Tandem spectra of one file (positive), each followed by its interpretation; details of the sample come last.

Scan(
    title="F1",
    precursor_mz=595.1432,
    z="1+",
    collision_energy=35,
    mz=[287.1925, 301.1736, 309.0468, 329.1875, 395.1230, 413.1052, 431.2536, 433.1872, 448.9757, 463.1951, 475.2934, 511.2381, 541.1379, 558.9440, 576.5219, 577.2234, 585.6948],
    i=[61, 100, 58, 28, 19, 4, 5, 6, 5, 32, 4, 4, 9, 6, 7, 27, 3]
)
Ion formula probably C30H27O13+. A better scan would help confirm this. Some main peaks are unassigned, so the spectrum may be mixed. RT 54.5 min.

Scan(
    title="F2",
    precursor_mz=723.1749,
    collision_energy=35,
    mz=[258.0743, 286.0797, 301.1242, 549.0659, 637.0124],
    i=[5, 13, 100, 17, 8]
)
Tentative formulas, best first: C26H36N4O18P+ (78% of fragment height). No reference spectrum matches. RT 53.3 min.

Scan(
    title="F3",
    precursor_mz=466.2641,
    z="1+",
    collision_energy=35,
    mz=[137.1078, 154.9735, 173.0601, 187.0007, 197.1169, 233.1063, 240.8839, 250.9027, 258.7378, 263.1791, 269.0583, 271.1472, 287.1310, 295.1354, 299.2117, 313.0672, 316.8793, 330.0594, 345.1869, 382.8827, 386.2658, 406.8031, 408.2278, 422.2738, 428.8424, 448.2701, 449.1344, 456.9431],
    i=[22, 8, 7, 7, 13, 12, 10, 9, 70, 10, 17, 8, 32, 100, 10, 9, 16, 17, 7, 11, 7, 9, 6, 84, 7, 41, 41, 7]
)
Neutral losses: CO2 to 422.2738. Formula: undetermined. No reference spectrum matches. RT 52.4 min.

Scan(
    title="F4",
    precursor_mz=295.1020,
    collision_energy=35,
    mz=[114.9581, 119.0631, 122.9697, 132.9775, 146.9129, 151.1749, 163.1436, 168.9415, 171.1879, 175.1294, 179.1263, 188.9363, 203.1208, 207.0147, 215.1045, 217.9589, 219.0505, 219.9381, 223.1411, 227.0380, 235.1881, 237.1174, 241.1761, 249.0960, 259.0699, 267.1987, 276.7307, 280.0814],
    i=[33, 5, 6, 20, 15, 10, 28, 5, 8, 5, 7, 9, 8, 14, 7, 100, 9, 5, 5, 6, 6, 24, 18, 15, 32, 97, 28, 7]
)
Neutral losses: CH2O2 to 249.0960. Formula: undetermined. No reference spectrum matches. RT 52.3 min.

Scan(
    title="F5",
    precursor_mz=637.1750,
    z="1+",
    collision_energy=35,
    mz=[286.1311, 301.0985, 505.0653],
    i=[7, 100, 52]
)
Ion formula probably C29H33O16+. A better scan would help confirm this. RT 53.3 min.

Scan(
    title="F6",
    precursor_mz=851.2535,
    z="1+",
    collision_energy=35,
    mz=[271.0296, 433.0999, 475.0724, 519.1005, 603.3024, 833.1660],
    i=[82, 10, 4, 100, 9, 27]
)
Ion formula probably C44H44NaO16+. A better scan would help confirm this. Confidence 0.76. RT 53.7 min.
Peaks: 271.0296 = C7H11O11+ | 519.1005 = C20H23O16+

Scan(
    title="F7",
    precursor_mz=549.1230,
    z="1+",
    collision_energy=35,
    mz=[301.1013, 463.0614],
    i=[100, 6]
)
Ion formula C25H25O14+; adduct and structure open. A better scan would help confirm this. Confidence 0.91. RT 52.6 min.
Peaks: 301.1013 = C24H13+
Candidates, with the chance of each: Peonidin 3-(6''-malonyl-glucoside), COc1cc(-c2[o+]c3cc(O)cc(O)c3cc2OC2OC(COC(=O)CC(=O)O)C(O)C(O)C2O)ccc1O as [M]+, p=15% | Chrysoeriol 7-O-(6''-malonyl-glucoside), COc1cc(-c2cc(=O)c3c(O)cc(OC4OC(COC(=O)CC(=O)O)C(O)C(O)C4O)cc3o2)ccc1O as [M+H]+, p=7% | COc1c(OC2OC(COC(=O)CC(=O)O)C(O)C(O)C2O)cc2occ(-c3ccc(O)cc3)c(=O)c2c1O as [M+H]+, p=6% | COc1c(OC2OC(COC(=O)CC(=O)O)C(O)C(O)C2O)cc2oc(-c3ccc(O)cc3)cc(=O)c2c1O as [M+H]+, p=6% | other, p=66%

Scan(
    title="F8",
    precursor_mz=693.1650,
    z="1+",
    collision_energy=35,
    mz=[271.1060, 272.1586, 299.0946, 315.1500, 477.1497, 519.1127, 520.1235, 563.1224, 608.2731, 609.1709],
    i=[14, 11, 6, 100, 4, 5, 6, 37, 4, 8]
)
Formula: undetermined. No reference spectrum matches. RT 52.4 min.

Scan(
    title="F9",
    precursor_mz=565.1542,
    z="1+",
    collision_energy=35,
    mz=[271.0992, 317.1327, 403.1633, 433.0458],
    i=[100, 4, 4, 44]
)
Ion formula C26H29O14+; adduct and structure open. A better scan would help confirm this. Some main peaks are unassigned, so the spectrum may be mixed. RT 54.0 min.

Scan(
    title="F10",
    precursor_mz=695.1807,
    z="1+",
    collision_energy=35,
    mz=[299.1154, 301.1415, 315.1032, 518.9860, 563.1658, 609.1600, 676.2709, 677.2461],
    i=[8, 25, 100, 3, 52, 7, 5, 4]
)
Tentative formulas, best first: C25H36N4O17P+ (76% of fragment height). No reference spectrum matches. RT 53.4 min.

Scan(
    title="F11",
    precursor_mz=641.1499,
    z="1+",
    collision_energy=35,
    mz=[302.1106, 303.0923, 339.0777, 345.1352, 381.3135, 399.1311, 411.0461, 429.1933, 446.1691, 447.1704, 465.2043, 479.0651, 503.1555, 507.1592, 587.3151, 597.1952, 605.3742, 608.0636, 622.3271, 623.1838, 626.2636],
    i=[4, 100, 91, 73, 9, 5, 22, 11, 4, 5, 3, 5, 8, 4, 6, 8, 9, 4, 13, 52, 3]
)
Ion formula probably C31H29O15+. RT 52.9 min.

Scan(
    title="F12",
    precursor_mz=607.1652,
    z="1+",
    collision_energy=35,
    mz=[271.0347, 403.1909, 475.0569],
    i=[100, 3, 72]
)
Ion formula probably C28H31O15+. A better scan would help confirm this. Some main peaks are unassigned, so the spectrum may be mixed. RT 52.6 min.

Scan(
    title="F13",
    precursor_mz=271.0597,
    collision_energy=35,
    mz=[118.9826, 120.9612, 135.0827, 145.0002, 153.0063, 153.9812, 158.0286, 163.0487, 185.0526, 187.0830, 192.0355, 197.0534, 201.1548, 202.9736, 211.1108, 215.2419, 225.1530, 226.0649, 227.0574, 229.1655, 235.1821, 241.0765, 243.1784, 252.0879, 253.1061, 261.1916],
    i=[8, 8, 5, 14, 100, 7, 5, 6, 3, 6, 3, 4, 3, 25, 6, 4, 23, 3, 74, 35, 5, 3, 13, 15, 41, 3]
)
Ion formula probably C15H11O5+. Possibly formed in the source. RT 55.1 min.

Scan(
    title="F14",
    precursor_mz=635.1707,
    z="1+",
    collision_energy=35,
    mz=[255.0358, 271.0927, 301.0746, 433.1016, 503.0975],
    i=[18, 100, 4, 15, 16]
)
Tentative formulas, best first: C28H31N2O15+ (95% of fragment height). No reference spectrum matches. RT 54.4 min.

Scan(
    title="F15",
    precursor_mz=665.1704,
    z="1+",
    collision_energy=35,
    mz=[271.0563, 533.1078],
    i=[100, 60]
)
Tentative formulas, best first: C24H34N4O16P+ (92% of fragment height). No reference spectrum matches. RT 52.7 min.

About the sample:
Listed for the study as a whole: Petroselinum crispum, blank sample
MS platform: LTQ-FT (Thermo Fisher Scientific)
Run details: cultivar: Paramount; organism: Petroselinum crispum; tissue: shoot
Data set: LC-MS analysis of parsley
Repository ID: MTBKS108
